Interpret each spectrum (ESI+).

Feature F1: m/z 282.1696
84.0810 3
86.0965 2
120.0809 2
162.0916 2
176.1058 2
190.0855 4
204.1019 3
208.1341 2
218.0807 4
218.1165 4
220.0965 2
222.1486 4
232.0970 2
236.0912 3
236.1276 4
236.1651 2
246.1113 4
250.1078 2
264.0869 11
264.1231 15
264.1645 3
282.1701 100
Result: Fragments with one fitting formula: 120.0809 C8H10N+, 86.0965 C5H12N+, 84.0810 C5H10N+. No confident formula. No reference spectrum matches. Retention 183 s.

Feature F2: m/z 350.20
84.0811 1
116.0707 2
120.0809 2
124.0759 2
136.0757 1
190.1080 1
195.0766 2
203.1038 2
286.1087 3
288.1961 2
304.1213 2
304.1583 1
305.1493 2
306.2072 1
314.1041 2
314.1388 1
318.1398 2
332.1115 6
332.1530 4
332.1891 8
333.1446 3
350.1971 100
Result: Fragments with one fitting formula: 136.0757 C8H10NO+, 124.0759 C7H10NO+, 120.0809 C8H10N+, 116.0707 C5H10NO2+, 84.0811 C5H10N+. No confident formula. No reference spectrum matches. Retention 185 s.

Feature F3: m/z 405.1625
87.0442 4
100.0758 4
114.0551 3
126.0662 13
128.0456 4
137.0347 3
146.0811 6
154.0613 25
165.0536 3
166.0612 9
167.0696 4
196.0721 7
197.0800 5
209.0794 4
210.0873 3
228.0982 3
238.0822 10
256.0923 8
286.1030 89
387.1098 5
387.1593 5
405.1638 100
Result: Fragments with one fitting formula: 154.0613 C6H8N3O2+, 146.0811 C6H12NO3+, 126.0662 C5H8N3O+, 100.0758 C5H10NO+. No confident formula. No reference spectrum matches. Retention 185 s.

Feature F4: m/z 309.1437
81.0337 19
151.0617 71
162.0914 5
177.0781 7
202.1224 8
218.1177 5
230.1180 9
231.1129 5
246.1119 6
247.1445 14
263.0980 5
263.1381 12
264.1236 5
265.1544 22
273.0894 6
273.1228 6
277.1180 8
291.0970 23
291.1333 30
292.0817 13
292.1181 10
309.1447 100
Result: Fragments with one fitting formula: 81.0337 C5H5O+. No confident formula. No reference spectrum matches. Retention 188 s.

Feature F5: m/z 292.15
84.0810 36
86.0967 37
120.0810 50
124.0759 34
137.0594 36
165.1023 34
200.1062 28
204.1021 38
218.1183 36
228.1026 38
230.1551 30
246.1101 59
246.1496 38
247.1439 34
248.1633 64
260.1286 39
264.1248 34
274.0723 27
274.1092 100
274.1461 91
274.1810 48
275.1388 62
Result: Fragments with one fitting formula: 124.0759 C7H10NO+, 120.0810 C8H10N+, 86.0967 C5H12N+, 84.0810 C5H10N+. No confident formula. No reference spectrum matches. Retention 183 s.

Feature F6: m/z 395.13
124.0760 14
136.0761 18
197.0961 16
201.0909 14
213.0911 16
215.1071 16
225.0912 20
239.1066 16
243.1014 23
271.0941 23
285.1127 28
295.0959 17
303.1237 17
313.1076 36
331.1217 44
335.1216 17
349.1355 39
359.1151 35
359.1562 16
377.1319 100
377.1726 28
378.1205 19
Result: Fragments with one fitting formula: 136.0761 C8H10NO+, 124.0760 C7H10NO+. No confident formula. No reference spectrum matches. Retention 182 s.

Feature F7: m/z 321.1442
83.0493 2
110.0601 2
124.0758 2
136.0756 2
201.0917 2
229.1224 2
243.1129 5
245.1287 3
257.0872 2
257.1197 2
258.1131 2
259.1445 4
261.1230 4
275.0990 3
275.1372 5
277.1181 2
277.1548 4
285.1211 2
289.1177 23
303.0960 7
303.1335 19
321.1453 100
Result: Fragments with one fitting formula: 136.0756 C8H10NO+, 124.0758 C7H10NO+, 110.0601 C6H8NO+, 83.0493 C5H7O+. No confident formula. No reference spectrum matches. Retention 181 s.

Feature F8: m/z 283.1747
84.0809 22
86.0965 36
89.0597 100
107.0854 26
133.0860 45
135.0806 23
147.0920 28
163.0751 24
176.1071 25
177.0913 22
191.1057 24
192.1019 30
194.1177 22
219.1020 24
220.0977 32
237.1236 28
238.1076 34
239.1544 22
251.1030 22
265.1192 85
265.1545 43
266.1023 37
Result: Fragments with one fitting formula: 135.0806 C9H11O+, 89.0597 C4H9O2+, 86.0965 C5H12N+, 84.0809 C5H10N+. No confident formula. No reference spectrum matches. Retention 179 s.

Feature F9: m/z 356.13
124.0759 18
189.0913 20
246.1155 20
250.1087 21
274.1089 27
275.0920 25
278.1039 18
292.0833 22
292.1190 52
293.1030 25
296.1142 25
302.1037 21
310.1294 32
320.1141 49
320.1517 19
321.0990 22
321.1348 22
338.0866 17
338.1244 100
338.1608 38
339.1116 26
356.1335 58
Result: Fragments with one fitting formula: 124.0759 C7H10NO+. No confident formula. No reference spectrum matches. Retention 190 s.

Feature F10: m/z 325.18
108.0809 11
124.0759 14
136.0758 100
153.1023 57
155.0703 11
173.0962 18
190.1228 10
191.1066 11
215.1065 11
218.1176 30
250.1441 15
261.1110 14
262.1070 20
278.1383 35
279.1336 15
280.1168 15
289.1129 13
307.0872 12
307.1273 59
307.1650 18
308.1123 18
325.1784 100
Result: Fragments with one fitting formula: 155.0703 C8H11O3+, 153.1023 C8H13N2O+, 136.0758 C8H10NO+, 124.0759 C7H10NO+, 108.0809 C7H10N+. No confident formula. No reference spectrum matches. Retention 186 s.

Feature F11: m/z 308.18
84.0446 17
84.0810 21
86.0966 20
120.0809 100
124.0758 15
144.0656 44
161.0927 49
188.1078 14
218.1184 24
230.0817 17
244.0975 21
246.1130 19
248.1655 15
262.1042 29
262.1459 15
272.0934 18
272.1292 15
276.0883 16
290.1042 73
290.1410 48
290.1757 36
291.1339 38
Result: Fragments with one fitting formula: 144.0656 C6H10NO3+, 124.0758 C7H10NO+, 120.0809 C8H10N+, 86.0966 C5H12N+, 84.0810 C5H10N+, 84.0446 C4H6NO+. No confident formula. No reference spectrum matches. Retention 182 s.

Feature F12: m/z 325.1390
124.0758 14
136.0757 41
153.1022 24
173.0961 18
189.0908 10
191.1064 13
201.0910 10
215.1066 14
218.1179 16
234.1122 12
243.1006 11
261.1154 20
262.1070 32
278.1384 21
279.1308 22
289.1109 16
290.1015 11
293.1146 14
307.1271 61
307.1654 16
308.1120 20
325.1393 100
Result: Fragments with one fitting formula: 153.1022 C8H13N2O+, 136.0757 C8H10NO+, 124.0758 C7H10NO+. No confident formula. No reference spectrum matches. Retention 192 s.

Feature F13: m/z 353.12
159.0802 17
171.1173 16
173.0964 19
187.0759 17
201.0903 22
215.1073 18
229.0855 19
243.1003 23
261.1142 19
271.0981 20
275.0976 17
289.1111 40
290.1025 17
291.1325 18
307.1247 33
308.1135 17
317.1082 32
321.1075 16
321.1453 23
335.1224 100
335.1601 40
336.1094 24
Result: Likely calcium adduct ion: CaC15H25N2O3S+. Estimated probability 0.65. Retention 184 s.

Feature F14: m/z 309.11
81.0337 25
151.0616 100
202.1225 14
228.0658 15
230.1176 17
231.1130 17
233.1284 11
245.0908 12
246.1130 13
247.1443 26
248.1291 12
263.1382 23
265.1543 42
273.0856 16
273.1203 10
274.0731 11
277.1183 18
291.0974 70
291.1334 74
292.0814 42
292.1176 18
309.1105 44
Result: Likely metal adduct ion. Estimated probability 0.59. Retention 187 s.

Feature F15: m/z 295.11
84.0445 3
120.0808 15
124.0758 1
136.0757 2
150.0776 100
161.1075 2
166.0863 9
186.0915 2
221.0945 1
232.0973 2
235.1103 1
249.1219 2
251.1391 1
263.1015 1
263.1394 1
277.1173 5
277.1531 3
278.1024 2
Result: Fragments with one fitting formula: 150.0776 C6H8N5+, 120.0808 C8H10N+. No confident formula. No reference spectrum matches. Retention 185 s.

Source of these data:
Source given for the study: environmental samples
Instrument: Q Exactive
Study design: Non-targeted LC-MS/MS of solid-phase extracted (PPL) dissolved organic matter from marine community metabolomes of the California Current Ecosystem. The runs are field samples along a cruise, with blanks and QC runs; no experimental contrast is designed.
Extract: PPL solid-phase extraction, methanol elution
Material: seawater dissolved organic matter
Method: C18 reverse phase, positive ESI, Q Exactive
Latitude and longitude as deposited: 34.85 N, 121.60 W
Study: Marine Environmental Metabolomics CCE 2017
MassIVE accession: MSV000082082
